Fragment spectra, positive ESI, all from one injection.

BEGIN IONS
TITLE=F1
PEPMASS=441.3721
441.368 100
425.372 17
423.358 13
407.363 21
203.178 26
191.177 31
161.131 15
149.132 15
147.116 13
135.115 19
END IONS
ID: The ion is C30H49O2+. Eluted at 18.1 min.
Assigned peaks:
441.368 C30H49O2+ precursor
423.358 C30H47O+ (H2O lost)
203.178 C15H23+
149.132 C11H17+
147.116 C11H15+
135.115 C10H15+

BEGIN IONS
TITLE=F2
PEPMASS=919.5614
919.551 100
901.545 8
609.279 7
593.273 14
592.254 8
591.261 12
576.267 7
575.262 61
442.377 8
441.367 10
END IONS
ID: Neutral losses: H2O to 901.545. Eluted at 18.1 min.

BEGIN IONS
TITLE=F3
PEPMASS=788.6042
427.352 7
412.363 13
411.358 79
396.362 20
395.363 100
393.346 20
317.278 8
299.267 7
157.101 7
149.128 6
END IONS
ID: Low-mass fragments fit 157.101 C12H13+. Eluted at 18.2 min.

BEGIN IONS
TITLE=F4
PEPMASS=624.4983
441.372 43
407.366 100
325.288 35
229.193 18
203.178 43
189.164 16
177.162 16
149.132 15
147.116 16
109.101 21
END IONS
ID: Ion C40H66NO4+, likely [M+NH4]+ of C40H62O4; structure open. Eluted at 18.2 min.
Assigned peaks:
441.372 C30H49O2+
407.366 C30H47+
325.288 C24H37+
229.193 C17H25+
203.178 C15H23+
177.162 C13H21+
149.132 C11H17+
147.116 C11H15+
109.101 C8H13+

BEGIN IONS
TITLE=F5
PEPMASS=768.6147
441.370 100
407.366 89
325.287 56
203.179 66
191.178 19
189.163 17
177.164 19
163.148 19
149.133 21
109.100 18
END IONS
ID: Ion C48H82NO6+, likely [M+NH4]+ of C48H78O6; structure open. Eluted at 18.3 min.
Assigned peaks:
441.370 C30H49O2+
407.366 C30H47+
325.287 C24H37+
191.178 C14H23+
189.163 C14H21+
163.148 C12H19+
109.100 C8H13+

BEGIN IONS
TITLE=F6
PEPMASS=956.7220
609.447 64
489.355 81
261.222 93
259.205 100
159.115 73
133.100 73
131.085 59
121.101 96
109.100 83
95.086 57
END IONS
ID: Low-mass fragments fit 159.115 C12H15+, 133.100 C10H13+, 131.085 C10H11+, 109.100 C8H13+, 95.086 C7H11+. Eluted at 18.4 min.

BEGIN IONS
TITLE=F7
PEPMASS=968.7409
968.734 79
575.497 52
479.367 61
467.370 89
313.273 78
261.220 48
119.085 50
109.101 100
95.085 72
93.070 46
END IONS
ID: Ion formula probably C55H102NO12+. This scan alone may not settle the call. Eluted at 18.4 min.
Assigned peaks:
968.734 C55H102NO12+ precursor
467.370 C28H51O5+
313.273 C22H35N+•
261.220 C18H29O+
119.085 C9H11+
109.101 C8H13+
95.085 C7H11+

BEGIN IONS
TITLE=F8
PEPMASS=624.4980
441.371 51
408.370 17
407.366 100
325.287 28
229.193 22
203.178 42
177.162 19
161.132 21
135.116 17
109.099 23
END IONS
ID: Ion C40H66NO4+, likely [M+NH4]+ of C40H62O4; structure open. Eluted at 18.5 min.
Assigned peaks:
441.371 C30H49O2+
407.366 C30H47+
325.287 C24H37+
229.193 C17H25+
203.178 C15H23+
177.162 C13H21+
135.116 C10H15+

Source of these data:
Sample origin: Euphorbia acanthothamnos
Instrument: maXis
Setting: botanical garden greenhouse
Method: LC-MS/MS reverse phase C18, ESI positive, qTOF maXis II
Extract: ethyl acetate then acetonitrile
Material: whole plant, pooled specimens
Dataset: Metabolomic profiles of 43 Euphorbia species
